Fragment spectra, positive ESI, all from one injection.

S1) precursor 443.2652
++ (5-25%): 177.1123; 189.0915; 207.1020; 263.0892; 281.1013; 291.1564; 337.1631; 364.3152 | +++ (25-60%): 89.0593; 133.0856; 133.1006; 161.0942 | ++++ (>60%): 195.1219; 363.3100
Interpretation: [M+H]+ of C20H42O8S; a weak lead is CCCCCCCCCCCCOCCOCCOCCOCCOS(=O)(=O)O or something close to it. Likely class: Organic sulfuric acids and derivatives. A better scan would help confirm this. Estimated probability 0.69. Elutes at 577 s.
Possible structures for C20H42O8S [M+H]+ (probability): CCCCCCCCCCCCOCCOCCOCCOCCOS(=O)(=O)O: 69%; other: 31%

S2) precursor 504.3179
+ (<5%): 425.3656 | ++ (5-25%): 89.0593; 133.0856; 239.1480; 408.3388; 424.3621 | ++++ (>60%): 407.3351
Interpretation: [M+NH4]+ of C22H46O9S; a weak lead is C12-alkyl-5-ethoxy-sulfate, CCCCCCCCCCCCOCCOCCOCCOCCOCCOS(=O)(=O)O or something close to it. Estimated probability 0.62. Elutes at 586 s.
Possible structures for C22H46O9S [M+NH4]+ (probability): C12-alkyl-5-ethoxy-sulfate, CCCCCCCCCCCCOCCOCCOCCOCCOCCOS(=O)(=O)O: 62%; other: 38%

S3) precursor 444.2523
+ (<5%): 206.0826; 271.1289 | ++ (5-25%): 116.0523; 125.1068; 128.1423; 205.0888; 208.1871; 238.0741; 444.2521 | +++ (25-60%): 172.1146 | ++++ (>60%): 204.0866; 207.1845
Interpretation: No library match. No formula scored well. Fragments with one fitting formula: 128.1423 C8H18N+, 125.1068 C7H13N2+. Elutes at 588 s.

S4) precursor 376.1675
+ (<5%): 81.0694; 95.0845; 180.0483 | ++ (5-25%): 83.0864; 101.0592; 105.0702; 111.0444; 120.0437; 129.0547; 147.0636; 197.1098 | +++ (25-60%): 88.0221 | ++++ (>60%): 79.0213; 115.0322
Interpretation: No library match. Ranked ion formulas (unconfirmed): C19H26N3O3S+, score 0.39. Fragments with one fitting formula: 129.0547 C6H9O3+, 111.0444 C6H7O2+, 105.0702 C8H9+, 83.0864 C6H11+. Elutes at 590 s.

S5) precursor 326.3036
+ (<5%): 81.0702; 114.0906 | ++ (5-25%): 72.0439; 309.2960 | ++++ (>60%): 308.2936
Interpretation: A weak lead: FA 18:1;O amide of dimethylamine, C20H39NO2, [M+H]+. Estimated probability 0.60. Elutes at 591 s.

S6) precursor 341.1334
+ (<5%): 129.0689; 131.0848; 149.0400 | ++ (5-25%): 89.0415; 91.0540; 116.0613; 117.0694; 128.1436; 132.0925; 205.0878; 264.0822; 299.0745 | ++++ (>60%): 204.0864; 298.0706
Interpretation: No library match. No formula scored well. Fragments with one fitting formula: 128.1436 C8H18N+, 117.0694 C9H9+, 91.0540 C7H7+. Elutes at 594 s.

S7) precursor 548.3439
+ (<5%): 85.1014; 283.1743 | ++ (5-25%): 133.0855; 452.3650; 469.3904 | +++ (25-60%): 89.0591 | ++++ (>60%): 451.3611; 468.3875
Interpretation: [M+NH4]+ of C24H50O10S; a weak lead is CCCCCCCCCCCCOCCOCCOCCOCCOCCOCCOS(=O)(=O)O or something close to it. Likely class: Organic sulfuric acids and derivatives. Estimated probability 0.63. Elutes at 595 s.
Possible structures for C24H50O10S [M+NH4]+ (probability): CCCCCCCCCCCCOCCOCCOCCOCCOCCOCCOS(=O)(=O)O: 63%; other: 37%

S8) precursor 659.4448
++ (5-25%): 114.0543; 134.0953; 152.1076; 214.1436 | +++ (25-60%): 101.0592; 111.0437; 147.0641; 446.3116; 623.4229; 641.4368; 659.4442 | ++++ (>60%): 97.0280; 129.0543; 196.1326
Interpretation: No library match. Ranked ion formulas (unconfirmed): C34H63N2O10+, score 0.37. Neutral losses: H2O to 641.4368, 2 H2O to 623.4229. Fragments with one fitting formula: 152.1076 C9H14NO+, 114.0543 C5H8NO2+. Elutes at 596 s.

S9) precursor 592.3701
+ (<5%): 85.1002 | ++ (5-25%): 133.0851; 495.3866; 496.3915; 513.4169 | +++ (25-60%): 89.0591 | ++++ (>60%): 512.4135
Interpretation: Best ion formula, uncertain: C26H58NO11S+. Another ion of the same compound would help confirm this. Elutes at 597 s.

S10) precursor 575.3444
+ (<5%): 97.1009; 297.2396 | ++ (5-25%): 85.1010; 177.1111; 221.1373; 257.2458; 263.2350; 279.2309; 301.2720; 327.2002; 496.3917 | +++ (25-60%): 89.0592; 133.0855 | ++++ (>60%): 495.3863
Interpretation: [M+H]+ of C26H54O11S; probably CCCCCCCCCCCCOCCOCCOCCOCCOCCOCCOCCOS(=O)(=O)O or a near isomer. Estimated probability 0.71. Elutes at 597 s.
Possible structures for C26H54O11S [M+H]+ (probability): CCCCCCCCCCCCOCCOCCOCCOCCOCCOCCOCCOS(=O)(=O)O: 71%; other: 29%

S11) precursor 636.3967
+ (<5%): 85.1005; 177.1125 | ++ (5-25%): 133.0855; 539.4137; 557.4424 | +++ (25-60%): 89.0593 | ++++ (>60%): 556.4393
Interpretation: Best ion formula, uncertain: C28H62NO12S+. Elutes at 598 s.

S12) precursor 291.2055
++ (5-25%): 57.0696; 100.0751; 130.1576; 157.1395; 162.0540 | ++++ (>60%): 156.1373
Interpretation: Ion C17H27N2O2+, likely [M+H]+ of C17H26N2O2; structure open. Estimated probability 0.81. Elutes at 599 s.

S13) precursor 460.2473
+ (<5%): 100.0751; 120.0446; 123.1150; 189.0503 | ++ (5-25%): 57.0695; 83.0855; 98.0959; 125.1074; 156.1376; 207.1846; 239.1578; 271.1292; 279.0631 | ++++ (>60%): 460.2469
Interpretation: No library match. No formula scored well. Fragments with one fitting formula: 125.1074 C7H13N2+, 98.0959 C6H12N+, 83.0855 C6H11+, 57.0695 C4H9+. Elutes at 601 s.

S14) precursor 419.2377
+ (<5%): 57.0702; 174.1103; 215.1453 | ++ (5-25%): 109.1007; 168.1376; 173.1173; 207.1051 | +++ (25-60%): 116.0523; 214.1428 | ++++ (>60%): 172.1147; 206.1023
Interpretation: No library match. Ranked ion formulas (unconfirmed): C20H39N2O3S2+, score 0.09. Fragments with one fitting formula: 109.1007 C8H13+. Elutes at 604 s.

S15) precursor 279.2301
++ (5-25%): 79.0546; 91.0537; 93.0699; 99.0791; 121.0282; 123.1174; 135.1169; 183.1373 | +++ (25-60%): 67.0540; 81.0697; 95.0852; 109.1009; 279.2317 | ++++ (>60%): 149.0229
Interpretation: Composition C18H31O2+; not identified further. Likely class: Fatty Acyls. Estimated probability 1.00. Elutes at 604 s.

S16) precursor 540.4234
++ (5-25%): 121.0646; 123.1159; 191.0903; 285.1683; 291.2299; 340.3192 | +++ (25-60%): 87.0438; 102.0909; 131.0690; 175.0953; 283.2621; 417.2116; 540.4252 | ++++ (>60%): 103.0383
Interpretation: Ion C31H58NO6+, likely [M+H]+ of C31H57NO6; structure open. Likely class: Fatty Acyls. A better scan would help confirm this. Estimated probability 0.87. Elutes at 609 s.
Possible structures for C31H57NO6 [M+H]+ (probability): CCCCCCCCCCCCCCCC(=O)OCCN1C(C)(C)CC(OC(=O)CCC(=O)O)CC1(C)C (in silico): 18%; other: 82%

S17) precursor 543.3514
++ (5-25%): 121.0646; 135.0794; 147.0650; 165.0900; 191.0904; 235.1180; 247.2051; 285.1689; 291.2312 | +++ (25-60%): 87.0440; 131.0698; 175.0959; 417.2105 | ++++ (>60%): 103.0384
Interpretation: Ion C29H51O9+, likely [M+H]+ of C29H50O9; structure open. Estimated probability 0.85. Elutes at 610 s.
Possible structures for C29H50O9 [M+H]+ (probability): CCCCCCCCCc1ccc(OCCOCCOCCOCCOCCOCCOCC(=O)O)cc1: 47%; other: 53%

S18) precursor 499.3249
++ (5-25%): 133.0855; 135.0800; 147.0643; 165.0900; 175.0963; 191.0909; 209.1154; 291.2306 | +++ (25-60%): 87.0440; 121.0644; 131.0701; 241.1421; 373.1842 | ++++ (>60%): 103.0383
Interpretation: Tentatively CCCCCCCCCc1ccc(OCCOCCOCCOCCOCCOCC(=O)O)cc1 (C27H46O8, [M+H]+). Estimated probability 0.56. Elutes at 610 s.
Possible structures for C27H46O8 [M+H]+ (probability): CCCCCCCCCc1ccc(OCCOCCOCCOCCOCCOCC(=O)O)cc1: 56%; other: 44%

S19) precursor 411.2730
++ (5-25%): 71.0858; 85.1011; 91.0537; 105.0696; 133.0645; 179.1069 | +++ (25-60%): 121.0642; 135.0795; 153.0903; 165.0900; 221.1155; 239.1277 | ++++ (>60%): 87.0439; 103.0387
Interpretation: [M+H]+ of C23H38O6; a weak lead is 2-[2-[2-[2-(4-nonylphenoxy)ethoxy]ethoxy]ethoxy]acetic acid, CCCCCCCCCc1ccc(OCCOCCOCCOCC(=O)O)cc1 or something close to it. Estimated probability 0.52. Elutes at 613 s.
Possible structures for C23H38O6 [M+H]+ (probability): 2-[2-[2-[2-(4-nonylphenoxy)ethoxy]ethoxy]ethoxy]acetic acid, CCCCCCCCCc1ccc(OCCOCCOCCOCC(=O)O)cc1: 29%; CCC(C)CCC(CC)c1ccc(OCCOCCOCCOCC(=O)O)cc1: 6%; other: 65%

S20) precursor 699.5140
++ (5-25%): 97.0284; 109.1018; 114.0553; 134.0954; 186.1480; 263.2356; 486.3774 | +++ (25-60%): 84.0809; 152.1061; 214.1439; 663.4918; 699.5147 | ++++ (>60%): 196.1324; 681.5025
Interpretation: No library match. Ranked ion formulas (unconfirmed): C38H71N2O9+, score 0.37. Neutral losses: H2O to 681.5025, 2 H2O to 663.4918. Fragments with one fitting formula: 114.0553 C5H8NO2+, 109.1018 C8H13+, 84.0809 C5H10N+. Often a marker: 84.0809 (lysine or pipecolate immonium); isomers are possible. Elutes at 614 s.

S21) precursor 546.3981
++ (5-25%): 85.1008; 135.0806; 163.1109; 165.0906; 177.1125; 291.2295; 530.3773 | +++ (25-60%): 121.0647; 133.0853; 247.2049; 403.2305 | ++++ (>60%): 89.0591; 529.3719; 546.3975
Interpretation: Tentatively CCCCCCCCCc1ccc(OCCOCCOCCOCCOCCOCCOCCO)cc1 (C29H52O8, [M+NH4]+). Likely class: Phenol ethers. Estimated probability 0.54. Elutes at 614 s.
Possible structures for C29H52O8 [M+NH4]+ (probability): CCCCCCCCCc1ccc(OCCOCCOCCOCCOCCOCCOCCO)cc1: 54%; CCCCCCC(C)(C)c1ccc(OCCOCCOCCOCCOCCOCCOCCO)cc1: 9%; CCC(C)CCC(CC)c1ccc(OCCOCCOCCOCCOCCOCCOCCO)cc1: 4%; other: 33%

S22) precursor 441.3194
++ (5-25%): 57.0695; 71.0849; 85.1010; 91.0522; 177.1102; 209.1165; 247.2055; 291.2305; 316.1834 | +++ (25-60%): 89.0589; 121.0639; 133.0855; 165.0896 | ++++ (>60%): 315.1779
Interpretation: [M+H]+ of C25H44O6; a weak lead is CCCCCCCCCc1ccc(OCCOCCOCCOCCOCCO)cc1 or something close to it. Likely class: Benzene and substituted derivatives. Estimated probability 0.50. Elutes at 614 s.
Possible structures for C25H44O6 [M+H]+ (probability): CCCCCCC(C)(C)c1ccc(OCCOCCOCCOCCOCCO)cc1: 23%; CCCCCCCCCc1ccc(OCCOCCOCCOCCOCCO)cc1: 22%; other: 55%

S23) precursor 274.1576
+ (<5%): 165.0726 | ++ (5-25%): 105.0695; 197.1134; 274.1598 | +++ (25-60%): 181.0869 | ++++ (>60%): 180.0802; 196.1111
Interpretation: Tentatively N-phenyl-2-(1-phenylethyl)aniline, CC(c1ccccc1)c1ccccc1Nc1ccccc1 (C20H19N, [M+H]+). Likely class: Benzene and substituted derivatives. Estimated probability 0.68. Elutes at 620 s.
Possible structures for C20H19N [M+H]+ (probability): N-phenyl-2-(1-phenylethyl)aniline, CC(c1ccccc1)c1ccccc1Nc1ccccc1: 68%; other: 32%

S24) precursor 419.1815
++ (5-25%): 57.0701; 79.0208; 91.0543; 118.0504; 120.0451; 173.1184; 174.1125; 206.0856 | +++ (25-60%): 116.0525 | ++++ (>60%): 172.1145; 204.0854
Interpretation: Best ion formula, uncertain: C22H31N2O2S2+. Estimated probability 0.59. Elutes at 621 s.

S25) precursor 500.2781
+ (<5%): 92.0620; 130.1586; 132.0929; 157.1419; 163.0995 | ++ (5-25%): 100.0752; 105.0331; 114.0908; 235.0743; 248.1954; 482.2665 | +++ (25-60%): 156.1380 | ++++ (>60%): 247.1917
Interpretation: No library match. Ranked ion formulas (unconfirmed): C24H42N3O6S+, score 0.14. Elutes at 622 s.

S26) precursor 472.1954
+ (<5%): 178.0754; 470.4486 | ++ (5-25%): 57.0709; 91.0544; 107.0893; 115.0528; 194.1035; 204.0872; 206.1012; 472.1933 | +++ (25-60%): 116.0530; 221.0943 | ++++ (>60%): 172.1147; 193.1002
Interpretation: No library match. No formula scored well. Fragments with one fitting formula: 91.0544 C7H7+, 57.0709 C4H9+. Elutes at 625 s.

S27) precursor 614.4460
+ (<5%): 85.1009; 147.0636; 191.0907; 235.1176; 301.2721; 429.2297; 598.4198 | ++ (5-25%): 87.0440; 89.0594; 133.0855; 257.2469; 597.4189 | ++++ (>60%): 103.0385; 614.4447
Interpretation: [M+NH4]+ of C30H60O11; a weak lead is CCCCCCCCCCCCOCCOCCOCCOCCOCCOCCOCCOCCOCC(=O)O or something close to it. Likely class: Carboxylic acids and derivatives. Estimated probability 0.65. Elutes at 626 s.
Possible structures for C30H60O11 [M+NH4]+ (probability): CCCCCCCCCCCCOCCOCCOCCOCCOCCOCCOCCOCCOCC(=O)O: 65%; other: 35%

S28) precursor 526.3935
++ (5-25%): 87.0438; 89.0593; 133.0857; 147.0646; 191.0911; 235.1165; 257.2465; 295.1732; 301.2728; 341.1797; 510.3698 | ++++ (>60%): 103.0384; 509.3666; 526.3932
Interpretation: Best ion formula, uncertain: C26H56NO9+. Another ion of the same compound would help confirm this. Estimated probability 0.72. Elutes at 627 s.

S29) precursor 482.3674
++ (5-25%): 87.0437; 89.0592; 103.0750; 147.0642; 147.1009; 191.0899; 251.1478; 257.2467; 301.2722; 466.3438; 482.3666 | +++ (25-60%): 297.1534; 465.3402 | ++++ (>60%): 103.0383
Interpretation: [M+NH4]+ of C24H48O8; probably 3,6,9,12,15,18-Hexaoxatriacontanoic acid, CCCCCCCCCCCCOCCOCCOCCOCCOCCOCC(=O)O or a near isomer. Likely class: Carboxylic acids and derivatives. Estimated probability 0.72. Elutes at 627 s.
Possible structures for C24H48O8 [M+NH4]+ (probability): 3,6,9,12,15,18-Hexaoxatriacontanoic acid, CCCCCCCCCCCCOCCOCCOCCOCCOCCOCC(=O)O: 72%; other: 28%

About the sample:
Sample origin: Streptomyces sp. BRA-346
Acquired on: ESI-qQTOF Impact II
Sample metadata: medium: A1 medium; treatment: procaine; dose: 100 uM
Title: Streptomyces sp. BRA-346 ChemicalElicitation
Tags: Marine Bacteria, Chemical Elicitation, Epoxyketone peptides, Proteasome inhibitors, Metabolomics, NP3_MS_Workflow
